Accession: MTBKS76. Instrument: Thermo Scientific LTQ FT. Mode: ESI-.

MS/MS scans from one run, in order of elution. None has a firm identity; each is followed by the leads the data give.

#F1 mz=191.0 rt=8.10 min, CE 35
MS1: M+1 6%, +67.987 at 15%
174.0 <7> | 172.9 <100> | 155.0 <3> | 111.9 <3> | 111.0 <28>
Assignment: Ion formula probably C6H7O7-. This spectrum alone may not be enough to confirm it.

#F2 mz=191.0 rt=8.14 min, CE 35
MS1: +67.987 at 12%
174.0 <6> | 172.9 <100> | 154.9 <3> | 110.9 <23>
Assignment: Ion formula probably C6H7O7-. This spectrum alone may not be enough to confirm it.

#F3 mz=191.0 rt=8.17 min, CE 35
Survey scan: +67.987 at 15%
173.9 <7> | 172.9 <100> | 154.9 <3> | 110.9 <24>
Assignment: Ion formula probably C6H7O7-. This spectrum alone may not be enough to confirm it.

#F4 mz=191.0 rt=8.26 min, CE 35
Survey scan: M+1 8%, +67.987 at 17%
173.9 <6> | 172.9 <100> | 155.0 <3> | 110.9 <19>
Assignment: Ion formula probably C6H7O7-. This spectrum alone may not be enough to confirm it.

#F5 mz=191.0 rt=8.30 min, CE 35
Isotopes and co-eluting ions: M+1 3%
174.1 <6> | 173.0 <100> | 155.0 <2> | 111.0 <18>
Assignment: Ion formula probably C6H7O7-. This spectrum alone may not be enough to confirm it.

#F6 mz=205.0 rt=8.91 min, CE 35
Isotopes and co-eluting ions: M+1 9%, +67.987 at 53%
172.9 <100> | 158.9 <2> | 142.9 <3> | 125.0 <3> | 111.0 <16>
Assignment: Ion formula probably C7H9O7-. This spectrum alone may not be enough to confirm it.

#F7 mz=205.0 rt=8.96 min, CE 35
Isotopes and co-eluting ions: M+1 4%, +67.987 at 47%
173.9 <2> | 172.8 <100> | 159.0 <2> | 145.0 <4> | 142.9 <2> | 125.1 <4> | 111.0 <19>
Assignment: Ion formula probably C7H9O7-. This spectrum alone may not be enough to confirm it.

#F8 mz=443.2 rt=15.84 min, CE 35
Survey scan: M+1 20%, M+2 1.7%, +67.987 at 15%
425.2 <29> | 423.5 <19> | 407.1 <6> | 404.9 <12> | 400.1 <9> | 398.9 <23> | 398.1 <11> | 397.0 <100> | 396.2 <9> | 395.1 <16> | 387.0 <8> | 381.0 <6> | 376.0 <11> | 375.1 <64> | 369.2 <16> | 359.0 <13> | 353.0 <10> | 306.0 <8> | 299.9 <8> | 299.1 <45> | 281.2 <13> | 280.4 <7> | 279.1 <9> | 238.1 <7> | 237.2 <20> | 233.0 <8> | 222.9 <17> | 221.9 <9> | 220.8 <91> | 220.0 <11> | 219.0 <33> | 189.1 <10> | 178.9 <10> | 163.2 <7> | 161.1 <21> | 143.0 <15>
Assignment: Ion formula probably C21H31O10-. This spectrum alone may not be enough to confirm it.

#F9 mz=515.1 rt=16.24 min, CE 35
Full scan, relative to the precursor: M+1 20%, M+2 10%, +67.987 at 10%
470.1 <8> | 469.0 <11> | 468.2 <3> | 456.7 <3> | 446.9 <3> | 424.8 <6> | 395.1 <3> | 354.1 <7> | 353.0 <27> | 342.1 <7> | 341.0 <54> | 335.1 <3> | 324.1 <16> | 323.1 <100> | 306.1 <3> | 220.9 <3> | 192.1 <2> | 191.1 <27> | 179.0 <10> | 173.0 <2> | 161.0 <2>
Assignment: Ion formula probably C22H27O14-. This spectrum alone may not be enough to confirm it.
Possible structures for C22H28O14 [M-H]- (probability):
- O=C(C=Cc1ccc(OC2OC(CO)C(O)C(O)C2O)c(O)c1)OC1CC(O)(C(=O)O)CC(O)C1O (10%)
- 4-O-(4-O-glucopyranosylcaffeoyl)quinic acid, O=C(C=Cc1ccc(OC2OC(CO)C(O)C(O)C2O)c(O)c1)OC1C(O)CC(O)(C(=O)O)CC1O (4%)
- none of these (86%)

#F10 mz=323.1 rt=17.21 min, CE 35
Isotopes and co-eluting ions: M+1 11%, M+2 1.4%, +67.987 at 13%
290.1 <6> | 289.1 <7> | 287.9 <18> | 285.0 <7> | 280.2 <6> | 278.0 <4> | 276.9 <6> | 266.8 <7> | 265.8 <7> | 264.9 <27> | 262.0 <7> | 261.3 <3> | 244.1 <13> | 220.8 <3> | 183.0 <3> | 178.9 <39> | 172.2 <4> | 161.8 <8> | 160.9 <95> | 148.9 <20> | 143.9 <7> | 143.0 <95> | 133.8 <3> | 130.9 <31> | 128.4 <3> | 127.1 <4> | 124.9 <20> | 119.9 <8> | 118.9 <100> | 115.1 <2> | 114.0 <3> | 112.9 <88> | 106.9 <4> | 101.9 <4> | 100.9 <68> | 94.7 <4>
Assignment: Ion formula probably C13H23O9-. This spectrum alone may not be enough to confirm it.

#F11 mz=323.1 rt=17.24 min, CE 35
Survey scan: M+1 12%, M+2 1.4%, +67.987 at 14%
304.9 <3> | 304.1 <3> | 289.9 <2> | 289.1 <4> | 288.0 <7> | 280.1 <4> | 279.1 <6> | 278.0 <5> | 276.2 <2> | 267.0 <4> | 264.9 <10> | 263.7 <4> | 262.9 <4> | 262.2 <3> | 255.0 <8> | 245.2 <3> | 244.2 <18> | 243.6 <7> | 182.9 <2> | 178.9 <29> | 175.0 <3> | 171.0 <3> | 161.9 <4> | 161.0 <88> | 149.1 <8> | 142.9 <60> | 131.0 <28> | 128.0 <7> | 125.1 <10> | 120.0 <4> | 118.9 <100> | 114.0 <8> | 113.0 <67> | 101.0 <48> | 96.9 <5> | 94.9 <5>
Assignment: Ion formula probably C13H23O9-. This spectrum alone may not be enough to confirm it.

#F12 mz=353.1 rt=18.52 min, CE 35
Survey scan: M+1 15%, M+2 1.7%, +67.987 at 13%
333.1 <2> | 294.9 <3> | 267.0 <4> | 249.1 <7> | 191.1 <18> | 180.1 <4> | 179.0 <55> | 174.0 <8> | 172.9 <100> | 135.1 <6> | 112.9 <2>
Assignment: Ion formula probably C16H17O9-. This spectrum alone may not be enough to confirm it.

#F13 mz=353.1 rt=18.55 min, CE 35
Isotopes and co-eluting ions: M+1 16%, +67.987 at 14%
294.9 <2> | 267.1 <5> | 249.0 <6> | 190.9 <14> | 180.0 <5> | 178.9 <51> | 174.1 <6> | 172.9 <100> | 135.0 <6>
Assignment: Ion formula probably C16H17O9-. This spectrum alone may not be enough to confirm it.

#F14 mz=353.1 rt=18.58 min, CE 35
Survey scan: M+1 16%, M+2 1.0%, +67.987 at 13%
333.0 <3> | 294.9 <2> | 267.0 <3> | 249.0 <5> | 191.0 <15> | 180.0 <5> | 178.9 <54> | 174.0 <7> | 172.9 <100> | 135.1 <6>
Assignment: Ion formula probably C16H17O9-. This spectrum alone may not be enough to confirm it.

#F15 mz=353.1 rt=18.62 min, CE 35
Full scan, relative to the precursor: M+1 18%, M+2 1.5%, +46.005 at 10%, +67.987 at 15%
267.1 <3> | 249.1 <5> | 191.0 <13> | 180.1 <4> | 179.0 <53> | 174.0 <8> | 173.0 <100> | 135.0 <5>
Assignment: Ion formula probably C16H17O9-. This spectrum alone may not be enough to confirm it.

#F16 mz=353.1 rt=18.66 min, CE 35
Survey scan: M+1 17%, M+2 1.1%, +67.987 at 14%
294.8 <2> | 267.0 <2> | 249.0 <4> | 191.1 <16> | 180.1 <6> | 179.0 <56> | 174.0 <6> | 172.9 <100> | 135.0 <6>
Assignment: Ion formula probably C16H17O9-. This spectrum alone may not be enough to confirm it.
